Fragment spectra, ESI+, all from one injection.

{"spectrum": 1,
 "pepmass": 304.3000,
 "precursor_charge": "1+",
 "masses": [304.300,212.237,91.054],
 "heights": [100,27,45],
 "ion": ["precursor","C14H30N+","C7H7+"]}
Annotation: Benzododecinium, CCCCCCCCCCCC[N+](C)(C)Cc1ccccc1 or a close isomer (C21H38N, [M]+). Class: Benzene and substituted derivatives. RT = 10.0 min.
Possible structures for C21H38N [M]+ (probability): 97% Benzododecinium, CCCCCCCCCCCC[N+](C)(C)Cc1ccccc1; 3% not listed

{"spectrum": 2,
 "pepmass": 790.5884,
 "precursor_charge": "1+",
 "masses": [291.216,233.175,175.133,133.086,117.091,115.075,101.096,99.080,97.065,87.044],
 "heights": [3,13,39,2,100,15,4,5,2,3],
 "ion": ["","C12H25O4+","C9H19O3+","","C6H13O2+","C6H11O2+","","C6H11O+","",""]}
Annotation: [M+NH4]+ of C39H80O14, probably CC(O)COC(C)COC(C)COC(C)COC(C)COC(C)COC(C)COC(C)COC(C)COC(C)COC(C)COC(C)COC(C)CO. Class: Organooxygen compounds. RT = 10.1 min.
Possible structures for C39H80O14 [M+NH4]+ (probability): 76% CC(O)COC(C)COC(C)COC(C)COC(C)COC(C)COC(C)COC(C)COC(C)COC(C)COC(C)COC(C)COC(C)CO; 24% not listed

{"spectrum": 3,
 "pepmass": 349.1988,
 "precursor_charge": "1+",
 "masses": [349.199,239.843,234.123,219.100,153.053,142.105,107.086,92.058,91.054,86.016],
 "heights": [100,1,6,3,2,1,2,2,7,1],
 "ion": ["precursor","","","C11H16NaO3+","C6H10NaO3+","","C8H11+","","C7H7+",""]}
Annotation: Tentative composition C18H30NaO5+. This ion alone may not settle the call. RT = 9.9 min

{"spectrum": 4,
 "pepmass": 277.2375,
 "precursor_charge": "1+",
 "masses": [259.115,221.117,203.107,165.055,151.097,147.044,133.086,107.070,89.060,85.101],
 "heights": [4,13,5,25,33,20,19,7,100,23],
 "ion": ["","","","","C6H15O4+","","","C4H11O3+","","C6H13+"]}
Annotation: [M+H]+ of C15H32O4; best candidate, uncertain: 2-[2-(2-nonoxyethoxy)ethoxy]ethanol, CCCCCCCCCOCCOCCOCCO. Class: Organooxygen compounds. RT = 10.0 min.
Possible structures for C15H32O4 [M+H]+ (probability): 60% 2-[2-(2-nonoxyethoxy)ethoxy]ethanol, CCCCCCCCCOCCOCCOCCO; 40% not listed

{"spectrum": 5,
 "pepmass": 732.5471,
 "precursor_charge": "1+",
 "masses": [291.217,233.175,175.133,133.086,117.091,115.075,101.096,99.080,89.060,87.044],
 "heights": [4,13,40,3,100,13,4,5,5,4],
 "ion": ["","C12H25O4+","C9H19O3+","","C6H13O2+","C6H11O2+","","C6H11O+","C4H9O2+ (piece *COC(C)CO)",""]}
Annotation: [M+NH4]+ of C36H74O13, probably PPG (12), CC(O)COC(C)COC(C)COC(C)COC(C)COC(C)COC(C)COC(C)COC(C)COC(C)COC(C)COC(C)CO. Class: Organooxygen compounds. RT = 9.8 min.
Possible structures for C36H74O13 [M+NH4]+ (probability): 89% PPG (12), CC(O)COC(C)COC(C)COC(C)COC(C)COC(C)COC(C)COC(C)COC(C)COC(C)COC(C)COC(C)CO; 11% not listed

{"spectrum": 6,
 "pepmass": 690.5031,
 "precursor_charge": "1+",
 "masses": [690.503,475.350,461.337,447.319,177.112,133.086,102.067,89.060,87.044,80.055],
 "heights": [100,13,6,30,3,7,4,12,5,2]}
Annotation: Fragments with one fitting formula: 133.086 C6H13O3+, 89.060 C4H9O2+, 87.044 C4H7O2+. Commonly read as 133.086 (polyethylene glycol unit), 89.060 (polyethylene glycol unit), though other structures fit. No confident formula. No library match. RT = 9.9 min

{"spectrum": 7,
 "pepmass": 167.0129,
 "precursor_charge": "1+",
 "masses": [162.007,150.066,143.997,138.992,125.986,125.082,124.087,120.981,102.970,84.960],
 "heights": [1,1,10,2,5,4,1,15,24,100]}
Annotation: Likely inorganic or metal-containing ion. RT = 9.7 min

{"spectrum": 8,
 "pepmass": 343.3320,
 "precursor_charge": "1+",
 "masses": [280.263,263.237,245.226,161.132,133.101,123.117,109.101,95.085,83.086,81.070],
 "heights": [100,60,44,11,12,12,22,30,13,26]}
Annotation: Fragments with one fitting formula: 133.101 C10H13+, 123.117 C9H15+, 109.101 C8H13+, 95.085 C7H11+, 83.086 C6H11+, 81.070 C6H9+. Candidate ion formulas, none certain: C20H43N2O2+ (score 0.44, explains 83%). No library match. RT = 10.1 min

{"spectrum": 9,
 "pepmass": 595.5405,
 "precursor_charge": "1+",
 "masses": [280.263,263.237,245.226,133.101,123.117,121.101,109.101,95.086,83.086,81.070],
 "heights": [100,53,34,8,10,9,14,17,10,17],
 "ion": ["C18H34NO+","C18H31O+","C18H29+","C10H13+","C9H15+","C9H13+","C8H13+","C7H11+","C6H11+","C6H9+"]}
Annotation: Tentative composition C36H71N2O4+. RT = 10.2 min

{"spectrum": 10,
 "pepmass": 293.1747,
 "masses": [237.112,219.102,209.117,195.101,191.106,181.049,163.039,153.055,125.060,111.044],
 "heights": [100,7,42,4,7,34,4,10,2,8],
 "ion": ["C13H17O4+","C13H15O3+","C12H17O3+","","C12H15O2+","C9H9O4+","","C8H9O3+","","C6H7O2+"]}
Annotation: Likely formula C17H24O4 ([M+H]+, ion C17H25O4+). RT = 10.1 min

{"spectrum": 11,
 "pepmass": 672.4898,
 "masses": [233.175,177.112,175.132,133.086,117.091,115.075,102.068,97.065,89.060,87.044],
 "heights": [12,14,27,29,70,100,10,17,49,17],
 "ion": ["C12H25O4+","C8H17O4+","C9H19O3+","C6H13O3+","C6H13O2+","C6H11O2+","","C6H9O+","C4H9O2+","C4H7O2+"]}
Annotation: Likely formula C33H66O12 ([M+NH4]+, ion C33H70NO12+). RT = 9.7 min.
Possible structures for C33H66O12 [M+NH4]+ (probability): 13% CC(O)COC(C)COC(C)COC(C)COC(C)COC(C)COC(C)COC(C)COC(C)COC(C)COCC1CO1 (in silico); 87% not listed

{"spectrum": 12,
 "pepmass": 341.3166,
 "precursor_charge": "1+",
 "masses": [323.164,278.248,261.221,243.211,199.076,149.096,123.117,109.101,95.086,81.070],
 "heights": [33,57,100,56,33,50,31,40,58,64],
 "ion": ["","C18H32NO+","","","","C10H13O+","C9H15+","C8H13+","C7H11+","C6H9+"]}
Annotation: Tentative composition C20H41N2O2+. This ion alone may not settle the call. RT = 9.8 min

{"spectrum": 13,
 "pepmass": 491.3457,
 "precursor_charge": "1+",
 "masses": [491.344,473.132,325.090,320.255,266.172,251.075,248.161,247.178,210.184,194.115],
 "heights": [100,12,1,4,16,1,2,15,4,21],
 "ion": ["precursor","","","C18H35NNaO2+","C13H25NNaO3+","","C13H23NNaO2+","C13H24N2NaO+","C13H24NO+","C9H17NNaO2+"]}
Annotation: Tentative composition C26H48N2NaO5+. RT = 10.0 min

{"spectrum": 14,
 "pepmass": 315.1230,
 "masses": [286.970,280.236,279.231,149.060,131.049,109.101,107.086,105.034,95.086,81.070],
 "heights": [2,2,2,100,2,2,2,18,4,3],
 "ion": ["","","","C9H9O2+ (piece *CCOC(=O)c1ccccc1)","","","","C7H5O+ benzoyl","",""]}
Annotation: [M+H]+ of C18H18O5, probably Diethylene glycol dibenzoate, O=C(OCCOCCOC(=O)c1ccccc1)c1ccccc1. RT = 10.0 min.
Possible structures for C18H18O5 [M+H]+ (probability): 81% Diethylene glycol dibenzoate, O=C(OCCOCCOC(=O)c1ccccc1)c1ccccc1; 19% not listed

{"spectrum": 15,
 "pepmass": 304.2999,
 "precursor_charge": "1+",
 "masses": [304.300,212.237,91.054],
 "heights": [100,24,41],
 "ion": ["precursor","C14H30N+","C7H7+"]}
Annotation: Benzododecinium, CCCCCCCCCCCC[N+](C)(C)Cc1ccccc1 or a close isomer (C21H38N, [M]+). Class: Benzene and substituted derivatives. RT = 10.1 min.
Possible structures for C21H38N [M]+ (probability): 97% Benzododecinium, CCCCCCCCCCCC[N+](C)(C)Cc1ccccc1; 3% not listed

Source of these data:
Instrument: Q Exactive
This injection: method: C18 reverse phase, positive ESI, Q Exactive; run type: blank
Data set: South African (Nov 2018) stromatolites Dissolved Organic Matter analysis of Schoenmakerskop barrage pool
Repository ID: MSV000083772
